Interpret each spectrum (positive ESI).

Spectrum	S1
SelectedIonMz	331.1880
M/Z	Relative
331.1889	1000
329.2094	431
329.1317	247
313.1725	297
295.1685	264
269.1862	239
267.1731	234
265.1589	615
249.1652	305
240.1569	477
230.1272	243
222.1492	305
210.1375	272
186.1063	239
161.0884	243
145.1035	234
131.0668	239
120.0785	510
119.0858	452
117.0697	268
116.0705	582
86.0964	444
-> Losses from the precursor: CH2O2 + H2O to 267.1731. Small ions: 117.0697 C9H9+, 116.0705 C5H10NO2+, 86.0964 C5H12N+. Possible markers: 86.0964 (leucine or isoleucine immonium). No confident formula. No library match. RT 2.7 min.

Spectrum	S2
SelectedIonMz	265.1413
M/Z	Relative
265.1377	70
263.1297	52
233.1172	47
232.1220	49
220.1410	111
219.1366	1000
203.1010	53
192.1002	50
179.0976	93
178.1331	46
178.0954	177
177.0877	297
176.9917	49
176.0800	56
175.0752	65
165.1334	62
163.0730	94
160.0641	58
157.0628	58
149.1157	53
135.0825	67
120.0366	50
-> Likely formula C15H20O4 ([M+H]+, ion C15H21O4+). This scan alone may not settle the call. RT 3.2 min.
Assigned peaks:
- 233.1172 C14H17O3+ loss of CH4O
- 219.1366 C14H19O2+ loss of CH2O2
- 175.0752 C11H11O2+ loss of C4H10O2
- 163.0730 C10H11O2+ loss of C5H10O2
- 149.1157 C7H17O3+ loss of C8H4O

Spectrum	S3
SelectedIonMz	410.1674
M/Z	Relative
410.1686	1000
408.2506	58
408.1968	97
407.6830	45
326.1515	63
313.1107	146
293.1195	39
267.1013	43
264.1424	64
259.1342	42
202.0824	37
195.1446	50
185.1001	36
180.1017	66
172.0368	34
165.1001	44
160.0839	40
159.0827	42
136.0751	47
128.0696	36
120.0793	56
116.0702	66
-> Likely formula C20H25N3O5 ([M+Na]+, ion C20H25N3NaO5+). Likely class: Carboxylic acids and derivatives. Another ion of the same compound would help confirm this. RT 3.1 min.
Assigned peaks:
- 410.1686 C20H25N3NaO5+ precursor
- 326.1515 C18H20N3O3+ loss of C2H5NaO2
- 267.1013 C17H15O3+ loss of C3H10N3NaO2
- 180.1017 C10H14NO2+
- 160.0839 C7H11N3Na+
- 136.0751 C8H10NO+
- 128.0696 C6H10NO2+
- 116.0702 C5H10NO2+

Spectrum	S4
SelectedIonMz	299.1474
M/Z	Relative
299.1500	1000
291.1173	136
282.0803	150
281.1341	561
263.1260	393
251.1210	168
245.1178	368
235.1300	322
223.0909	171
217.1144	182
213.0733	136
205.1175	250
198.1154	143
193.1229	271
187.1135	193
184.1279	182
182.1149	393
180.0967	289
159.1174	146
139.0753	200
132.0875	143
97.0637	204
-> Losses from the precursor: H2O to 281.1341, 2 H2O to 263.1260, CH2O2 + H2O to 235.1300. No confident formula. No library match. RT 3.1 min.

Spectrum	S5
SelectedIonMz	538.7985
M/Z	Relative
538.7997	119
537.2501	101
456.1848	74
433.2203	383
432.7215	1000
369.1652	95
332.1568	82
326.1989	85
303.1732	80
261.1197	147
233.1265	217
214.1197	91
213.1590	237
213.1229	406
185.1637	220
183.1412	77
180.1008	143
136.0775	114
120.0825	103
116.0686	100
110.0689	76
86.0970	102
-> Small ions: 116.0686 C5H10NO2+, 86.0970 C5H12N+. No confident formula. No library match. RT 3.1 min.

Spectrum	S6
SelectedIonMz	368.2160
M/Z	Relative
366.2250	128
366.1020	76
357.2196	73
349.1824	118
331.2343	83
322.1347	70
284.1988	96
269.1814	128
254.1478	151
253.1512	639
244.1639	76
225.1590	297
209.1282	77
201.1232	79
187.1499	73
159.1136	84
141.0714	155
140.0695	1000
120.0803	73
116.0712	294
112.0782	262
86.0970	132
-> Tentative composition C18H30N3O5+. This scan alone may not settle the call. RT 2.8 min.
Assigned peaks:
- 254.1478 C12H20N3O3+ loss of C6H10O2
- 253.1512 C13H21N2O3+ loss of C5H9NO2
- 244.1639 C11H22N3O3+ loss of C7H8O2
- 225.1590 C12H21N2O2+ loss of C6H9NO3
- 209.1282 C11H17N2O2+ loss of C7H13NO3
- 201.1232 C9H17N2O3+ loss of C9H13NO2
- 159.1136 C7H15N2O2+
- 140.0695 C7H10NO2+
- 120.0803 C8H10N+
- 116.0712 C5H10NO2+
- 86.0970 C5H12N+

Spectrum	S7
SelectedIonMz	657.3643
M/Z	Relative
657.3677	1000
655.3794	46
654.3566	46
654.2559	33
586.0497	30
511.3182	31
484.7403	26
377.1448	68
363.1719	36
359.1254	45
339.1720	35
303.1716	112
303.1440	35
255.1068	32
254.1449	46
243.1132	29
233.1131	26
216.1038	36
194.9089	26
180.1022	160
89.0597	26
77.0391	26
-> Tentative composition C28H58NaO15+. Another ion of the same compound would help confirm this. RT 3.0 min.

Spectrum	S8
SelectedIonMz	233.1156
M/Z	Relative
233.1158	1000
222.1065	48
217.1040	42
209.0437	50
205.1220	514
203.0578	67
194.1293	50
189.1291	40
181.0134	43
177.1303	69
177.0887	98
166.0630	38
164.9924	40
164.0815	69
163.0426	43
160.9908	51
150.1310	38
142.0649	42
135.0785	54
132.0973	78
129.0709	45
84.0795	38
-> Tentative composition C12H18NaO3+. Another ion of the same compound would help confirm this. RT 2.9 min.

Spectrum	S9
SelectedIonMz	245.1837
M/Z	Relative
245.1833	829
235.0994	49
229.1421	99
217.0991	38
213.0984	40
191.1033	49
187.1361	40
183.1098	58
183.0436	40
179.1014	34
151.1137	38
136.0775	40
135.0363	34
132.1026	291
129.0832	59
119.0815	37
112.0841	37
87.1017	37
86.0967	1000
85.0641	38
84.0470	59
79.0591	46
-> Likely formula C12H24N2O3 ([M+H]+, ion C12H25N2O3+). Likely class: Carboxylic acids and derivatives. RT 2.9 min.
Assigned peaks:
- 245.1833 C12H25N2O3+ precursor
- 132.1026 C6H14NO2+ loss of C6H11NO
- 86.0967 C5H12N+ loss of C7H13NO3

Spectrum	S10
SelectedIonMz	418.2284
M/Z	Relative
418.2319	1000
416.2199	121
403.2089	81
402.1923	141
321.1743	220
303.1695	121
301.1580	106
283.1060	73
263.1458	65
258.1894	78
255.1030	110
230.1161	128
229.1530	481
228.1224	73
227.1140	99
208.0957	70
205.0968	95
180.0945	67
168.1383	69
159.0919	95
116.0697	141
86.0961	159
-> Tentative composition C20H33N3NaO5+. Another ion of the same compound would help confirm this. RT 3.4 min.
Assigned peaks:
- 418.2319 C20H33N3NaO5+ precursor
- 321.1743 C15H26N2NaO4+ loss of C5H7NO
- 228.1224 C11H18NO4+ loss of C9H15N2NaO
- 227.1140 C12H16N2NaO+ loss of C8H17NO4
- 168.1383 C10H18NO+
- 159.0919 C10H11N2+
- 116.0697 C5H10NO2+
- 86.0961 C5H12N+

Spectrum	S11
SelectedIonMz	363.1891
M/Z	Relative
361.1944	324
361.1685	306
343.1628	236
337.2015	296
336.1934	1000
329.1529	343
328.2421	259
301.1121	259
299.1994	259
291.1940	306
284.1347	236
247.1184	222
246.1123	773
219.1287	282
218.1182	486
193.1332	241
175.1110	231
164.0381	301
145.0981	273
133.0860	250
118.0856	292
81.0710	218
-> Tentative composition C19H27N2O5+. This scan alone may not settle the call. RT 3.3 min.

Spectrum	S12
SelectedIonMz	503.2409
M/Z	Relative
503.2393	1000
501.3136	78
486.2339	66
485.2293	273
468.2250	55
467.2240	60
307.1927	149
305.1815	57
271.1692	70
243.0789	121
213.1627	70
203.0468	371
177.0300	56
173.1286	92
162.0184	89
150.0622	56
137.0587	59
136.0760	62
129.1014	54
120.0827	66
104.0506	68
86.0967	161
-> Losses from the precursor: H2O to 485.2293. Small ions: 86.0967 C5H12N+. Possible markers: 86.0967 (leucine or isoleucine immonium). Tentative formulas, best first: C23H39N2O8S+, score 0.19; C26H35N2O8+, score 0.10. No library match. RT 3.2 min.

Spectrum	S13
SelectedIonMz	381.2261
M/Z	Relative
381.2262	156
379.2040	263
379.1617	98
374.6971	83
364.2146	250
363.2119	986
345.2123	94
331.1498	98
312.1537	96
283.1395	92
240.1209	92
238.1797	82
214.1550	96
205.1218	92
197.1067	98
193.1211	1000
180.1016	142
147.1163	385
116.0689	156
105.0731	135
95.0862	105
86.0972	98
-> Losses from the precursor: H2O to 363.2119. Small ions: 116.0689 C5H10NO2+, 95.0862 C7H11+, 86.0972 C5H12N+. No confident formula. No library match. RT 3.0 min.

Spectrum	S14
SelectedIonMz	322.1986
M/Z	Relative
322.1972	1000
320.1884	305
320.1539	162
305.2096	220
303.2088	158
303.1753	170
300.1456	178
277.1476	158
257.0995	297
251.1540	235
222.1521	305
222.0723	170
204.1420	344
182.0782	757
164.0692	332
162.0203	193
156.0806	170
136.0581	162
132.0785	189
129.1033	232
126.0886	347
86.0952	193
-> Tentative composition C18H28NO4+. This scan alone may not settle the call. Much of the strong signal is not assigned to this ion. RT 2.7 min.

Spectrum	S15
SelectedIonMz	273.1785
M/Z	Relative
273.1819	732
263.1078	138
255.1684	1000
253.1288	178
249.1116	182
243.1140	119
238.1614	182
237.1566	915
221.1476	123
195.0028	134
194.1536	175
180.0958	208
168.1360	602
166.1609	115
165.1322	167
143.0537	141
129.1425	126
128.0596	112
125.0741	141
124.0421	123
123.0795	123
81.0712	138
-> Tentative composition C13H25N2O4+. This scan alone may not settle the call. RT 3.4 min.
Assigned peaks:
- 273.1819 C13H25N2O4+ precursor
- 255.1684 C13H23N2O3+ loss of H2O
- 237.1566 C13H21N2O2+ loss of 2 H2O
- 221.1476 C9H21N2O4+ loss of C4H4
- 194.1536 C12H20NO+ loss of CH5NO3
- 168.1360 C10H18NO+ loss of C3H7NO3
- 123.0795 C8H11O+ loss of C5H14N2O3
- 81.0712 C6H9+ loss of C7H16N2O4

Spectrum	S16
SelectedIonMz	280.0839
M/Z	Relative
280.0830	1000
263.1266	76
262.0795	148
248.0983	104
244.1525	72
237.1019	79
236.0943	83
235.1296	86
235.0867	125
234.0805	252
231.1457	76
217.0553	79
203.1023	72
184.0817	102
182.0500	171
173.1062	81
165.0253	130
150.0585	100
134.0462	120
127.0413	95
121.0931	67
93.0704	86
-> Losses from the precursor: CO2 to 236.0943. Small ions: 93.0704 C7H9+. No confident formula. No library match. RT 3.0 min.

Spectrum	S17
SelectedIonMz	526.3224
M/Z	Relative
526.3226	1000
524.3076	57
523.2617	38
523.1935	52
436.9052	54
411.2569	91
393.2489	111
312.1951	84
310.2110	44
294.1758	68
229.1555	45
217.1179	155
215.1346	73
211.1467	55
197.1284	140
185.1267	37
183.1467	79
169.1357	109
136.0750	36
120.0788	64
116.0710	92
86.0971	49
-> Small ions: 116.0710 C5H10NO2+, 86.0971 C5H12N+. Possible markers: 86.0971 (leucine or isoleucine immonium). No confident formula. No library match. RT 2.9 min.

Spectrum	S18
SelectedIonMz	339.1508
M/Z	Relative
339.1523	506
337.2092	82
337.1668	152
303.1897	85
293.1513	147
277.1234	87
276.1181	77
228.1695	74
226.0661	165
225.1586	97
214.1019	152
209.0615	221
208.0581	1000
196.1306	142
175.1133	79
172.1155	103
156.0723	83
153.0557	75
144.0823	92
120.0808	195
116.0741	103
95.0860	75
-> Small ions: 120.0808 C8H10N+, 95.0860 C7H11+. Possible markers: 120.0808 (phenylalanine immonium). No confident formula. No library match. RT 2.9 min.

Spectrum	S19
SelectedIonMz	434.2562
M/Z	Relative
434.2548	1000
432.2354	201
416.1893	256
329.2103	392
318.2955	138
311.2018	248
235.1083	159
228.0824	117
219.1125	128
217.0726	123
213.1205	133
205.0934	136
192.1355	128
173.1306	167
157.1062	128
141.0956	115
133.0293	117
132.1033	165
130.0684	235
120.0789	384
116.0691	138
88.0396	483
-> Small ions: 116.0691 C5H10NO2+, 88.0396 C3H6NO2+. No confident formula. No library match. RT 3.0 min.

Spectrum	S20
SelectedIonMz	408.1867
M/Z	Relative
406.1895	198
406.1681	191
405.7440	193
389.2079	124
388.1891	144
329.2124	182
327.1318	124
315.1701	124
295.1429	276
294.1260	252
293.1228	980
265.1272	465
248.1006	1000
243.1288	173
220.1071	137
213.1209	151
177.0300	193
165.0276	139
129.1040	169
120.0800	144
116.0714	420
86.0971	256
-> Small ions: 116.0714 C5H10NO2+, 86.0971 C5H12N+. Possible markers: 86.0971 (leucine or isoleucine immonium). No confident formula. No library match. RT 2.7 min.

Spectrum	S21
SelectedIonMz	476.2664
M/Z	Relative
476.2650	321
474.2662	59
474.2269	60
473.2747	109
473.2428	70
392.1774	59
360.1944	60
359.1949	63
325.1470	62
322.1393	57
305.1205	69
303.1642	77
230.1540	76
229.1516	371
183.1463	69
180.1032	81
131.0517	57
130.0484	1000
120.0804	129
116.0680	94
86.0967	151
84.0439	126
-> Small ions: 86.0967 C5H12N+. Possible markers: 86.0967 (leucine or isoleucine immonium). No confident formula. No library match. RT 3.1 min.

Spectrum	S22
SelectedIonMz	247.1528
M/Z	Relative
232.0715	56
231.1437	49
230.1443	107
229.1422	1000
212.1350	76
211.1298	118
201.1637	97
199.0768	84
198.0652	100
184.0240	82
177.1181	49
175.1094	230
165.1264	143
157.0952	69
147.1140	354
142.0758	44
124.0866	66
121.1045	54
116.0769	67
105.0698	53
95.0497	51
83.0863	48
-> Tentative composition C12H23O5+. This scan alone may not settle the call. RT 3.3 min.
Assigned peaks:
- 229.1422 C12H21O4+ loss of H2O
- 211.1298 C12H19O3+ loss of 2 H2O
- 175.1094 C12H15O+ loss of H8O4
- 165.1264 C11H17O+ loss of CH6O4
- 105.0698 C8H9+ loss of C4H14O5
- 95.0497 C6H7O+ loss of C6H16O4
- 83.0863 C6H11+ loss of C6H12O5

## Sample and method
Sample origin: Mus musculus
MS platform: maXis
Run details: health: FVB, NASH driven HCC, no IgA; genotype: Iga knockout; strain: FVB; extract: ethanol-water (9:1); antibiotics: none; time: 5 months; method: reverse phase C18, ESI positive, maXis Impact HD; treatment: high-fat diet; material: feces
Title: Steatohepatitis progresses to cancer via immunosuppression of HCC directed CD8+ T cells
